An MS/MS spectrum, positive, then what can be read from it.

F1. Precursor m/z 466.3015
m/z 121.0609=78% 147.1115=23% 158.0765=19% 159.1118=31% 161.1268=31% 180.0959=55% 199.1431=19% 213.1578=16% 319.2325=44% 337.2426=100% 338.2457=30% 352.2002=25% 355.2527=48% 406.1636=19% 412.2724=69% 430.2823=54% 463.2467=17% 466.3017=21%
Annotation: [M+H-H2O]+ of C26H45NO5S; probably Taurolithocholic acid, CC(CCC(=O)NCCS(=O)(=O)O)C1CCC2C3CCC4CC(O)CCC4(C)C3CCC12C or a near isomer. This scan alone may not settle the call. Confidence 0.76. Eluted at 4.6 min.
Fragment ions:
  m/z 466.3017 C26H44NO4S+ precursor
  m/z 430.2823 C26H40NO2S+ (loss of 2 H2O)
  m/z 412.2724 C26H38NOS+ (loss of 3 H2O)
  m/z 337.2426 C17H37O4S+ (loss of C9H7N)
  m/z 319.2325 C17H35O3S+ (loss of C9H9NO)
Possible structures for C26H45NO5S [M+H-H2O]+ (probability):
  Taurolithocholic acid, CC(CCC(=O)NCCS(=O)(=O)O)C1CCC2C3CCC4CC(O)CCC4(C)C3CCC12C: 16%
  other: 84%

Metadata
Species: Homo sapiens
Acquired on: maXis
Preparation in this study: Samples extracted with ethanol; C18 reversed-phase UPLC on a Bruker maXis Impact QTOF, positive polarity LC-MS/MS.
Method: C18 RP-UPLC maXis Impact positive mode
Material: feces
Clinical group: healthy late preterm infant
Repository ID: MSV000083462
